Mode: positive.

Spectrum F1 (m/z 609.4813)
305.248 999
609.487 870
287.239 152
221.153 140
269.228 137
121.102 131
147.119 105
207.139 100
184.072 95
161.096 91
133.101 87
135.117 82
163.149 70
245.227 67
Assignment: By mass alone: 163.149 C12H19+, 147.119 C11H15+, 121.102 C9H13+. Ranked ion formulas (unconfirmed): C35H65N2O6+ (score 0.13, explains 88%). Observed at 8.8 min.

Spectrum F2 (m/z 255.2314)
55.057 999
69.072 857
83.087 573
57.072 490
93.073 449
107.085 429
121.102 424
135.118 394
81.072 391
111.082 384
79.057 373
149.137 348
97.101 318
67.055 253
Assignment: Best ion formula, uncertain: C16H31O2+. The call may need more than this one scan. Much of the strong signal is not assigned to this ion. Observed at 8.8 min.

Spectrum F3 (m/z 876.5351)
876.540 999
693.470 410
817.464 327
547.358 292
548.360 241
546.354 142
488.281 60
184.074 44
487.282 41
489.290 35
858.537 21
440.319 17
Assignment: Ion C46H80NNaO11P+, likely [M+Na]+ of C46H80NO11P; structure open. Observed at 8.7 min.
Candidates for C46H80NO11P [M+Na]+, with the chance of each: CCC=CCC(O)C=CC1C2CC(OO2)C1CC=CCCCC(=O)OC(COC(=O)CCCCCCCC=CCCCCCCCC)COP(=O)([O-])OCC[N+](C)(C)C 0.12; PC(18:4(6Z,9Z,12Z,15Z)/PGF1alpha), CCC=CCC=CCC=CCC=CCCCCC(=O)OCC(COP(=O)([O-])OCC[N+](C)(C)C)OC(=O)CCCCCCC1C(O)CC(O)C1C=CC(O)CCCCC 0.10; CCCCCC=CCC=CCCCCCCCC(=O)OCC(COP(=O)([O-])OCC[N+](C)(C)C)OC(=O)CCCC=CCC1C(O)CC(=O)C1C=CC(O)CCCCC 0.08; CCCCCC=CCC=CCCCCCCCC(=O)OCC(COP(=O)([O-])OCC[N+](C)(C)C)OC(=O)CCCC=CCC1C(=O)CC(O)C1C=CC(O)CCCCC 0.06; none of these 0.64
Peak assignments: m/z 489.290 C28H41O7+; m/z 817.464 C43H71NaO11P+; m/z 858.537 C46H78NNaO10P+; m/z 876.540 C46H80NNaO11P+ (precursor)

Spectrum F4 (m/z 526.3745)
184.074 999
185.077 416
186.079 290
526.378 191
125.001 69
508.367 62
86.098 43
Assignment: Best ion formula, uncertain: C26H55NO7P+. The selected precursor is its M+2 isotope peak. Observed at 8.7 min.

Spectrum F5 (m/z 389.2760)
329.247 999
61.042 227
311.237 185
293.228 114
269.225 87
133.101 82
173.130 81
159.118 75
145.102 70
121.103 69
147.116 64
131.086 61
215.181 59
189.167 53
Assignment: By mass alone: 159.118 C12H15+, 145.102 C11H13+, 131.086 C10H11+, 121.103 C9H13+. Observed at 8.7 min.

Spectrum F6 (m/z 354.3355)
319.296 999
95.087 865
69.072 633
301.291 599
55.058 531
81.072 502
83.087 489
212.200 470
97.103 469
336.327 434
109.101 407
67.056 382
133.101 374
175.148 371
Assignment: Ion C22H44NO2+, likely [M+H]+ of C22H43NO2; structure open. Observed at 8.7 min.
Peak assignments: m/z 81.072 C6H9+; m/z 95.087 C7H11+; m/z 97.103 C7H13+; m/z 109.101 C8H13+; m/z 133.101 C10H13+; m/z 175.148 C13H19+; m/z 301.291 C22H37+; m/z 336.327 C22H42NO+

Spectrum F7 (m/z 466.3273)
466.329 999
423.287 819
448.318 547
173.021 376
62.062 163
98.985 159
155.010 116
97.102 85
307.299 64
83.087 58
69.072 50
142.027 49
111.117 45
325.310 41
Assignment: Ion C23H49NO6P+, likely [M+H]+ of C23H48NO6P; structure open. Class: Glycerophospholipids. Observed at 8.7 min.
Peak assignments: m/z 83.087 C6H11+; m/z 97.102 C7H13+; m/z 98.985 H4O4P+; m/z 111.117 C8H15+; m/z 142.027 C2H9NO4P+; m/z 173.021 C3H10O6P+; m/z 307.299 C21H39O+; m/z 325.310 C21H41O2+; m/z 423.287 C21H44O6P+; m/z 448.318 C23H47NO5P+; m/z 466.329 C23H49NO6P+ (precursor)

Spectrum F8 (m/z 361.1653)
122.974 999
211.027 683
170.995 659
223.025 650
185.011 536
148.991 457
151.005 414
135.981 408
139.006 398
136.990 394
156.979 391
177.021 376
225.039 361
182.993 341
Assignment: Reads as metal adduct ion. Observed at 8.8 min.

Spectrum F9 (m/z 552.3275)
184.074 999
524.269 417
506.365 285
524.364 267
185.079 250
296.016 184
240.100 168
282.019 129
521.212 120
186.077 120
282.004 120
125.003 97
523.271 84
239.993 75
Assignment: Tentatively the lipid PC 18:1;O (C26H50NO9P, [M+H]+). Observed at 8.7 min.

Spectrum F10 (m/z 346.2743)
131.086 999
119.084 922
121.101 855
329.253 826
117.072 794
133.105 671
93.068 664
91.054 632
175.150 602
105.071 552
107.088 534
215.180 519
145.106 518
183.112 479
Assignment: Composition C22H36NO2+; not identified further. Observed at 8.7 min.

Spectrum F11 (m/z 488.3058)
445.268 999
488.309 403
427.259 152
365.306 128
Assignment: Ion C23H48NNaO6P+, likely [M+Na]+ of C23H48NO6P; structure open. Class: Glycerophospholipids. Observed at 8.7 min.
Peak assignments: m/z 365.306 C21H42NaO3+; m/z 427.259 C21H41NaO5P+; m/z 445.268 C21H43NaO6P+; m/z 488.309 C23H48NNaO6P+ (precursor)

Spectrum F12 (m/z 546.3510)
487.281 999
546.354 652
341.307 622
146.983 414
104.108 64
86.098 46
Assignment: Likely the lipid LPC 18:0 (C26H54NO7P, [M+Na]+). Observed at 8.7 min.
Peak assignments: m/z 86.098 C5H12N+; m/z 104.108 C5H14NO+; m/z 146.983 C2H5NaO4P+; m/z 341.307 C21H41O3+; m/z 487.281 C23H45NaO7P+; m/z 546.354 C26H54NNaO7P+ (precursor)

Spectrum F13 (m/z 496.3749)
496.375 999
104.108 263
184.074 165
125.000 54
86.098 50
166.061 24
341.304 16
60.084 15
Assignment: Tentatively the lipid LPC O-17:0 (C25H54NO6P, [M+H]+). Observed at 8.9 min.
Peak assignments: m/z 86.098 C5H12N+; m/z 104.108 C5H14NO+; m/z 125.000 C2H6O4P+; m/z 184.074 C5H15NO4P+; m/z 341.304 C21H41O3+; m/z 496.375 C25H55NO6P+ (precursor)

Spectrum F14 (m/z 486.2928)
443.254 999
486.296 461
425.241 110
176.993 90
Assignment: Likely the lipid LPE O-18:2 (C23H46NO6P, [M+Na]+). A better scan would help confirm this. Observed at 8.7 min.
Peak assignments: m/z 176.993 C3H7NaO5P+; m/z 425.241 C21H39NaO5P+; m/z 443.254 C21H41NaO6P+; m/z 486.296 C23H46NNaO6P+ (precursor)

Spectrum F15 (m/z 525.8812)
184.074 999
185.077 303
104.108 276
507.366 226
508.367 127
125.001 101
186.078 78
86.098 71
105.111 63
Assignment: By mass alone: 104.108 C5H14NO+, 86.098 C5H12N+. Possible markers: 104.108 (choline). Observed at 8.9 min.

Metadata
Source: Homo sapiens
MS platform: Q-Tof Premier
Study design: Serum metabolomics of human samples analysed by LC-MS on a Q-Tof Premier.
Material: serum
Method: Q-Tof Premier
Title: serum metabolomics
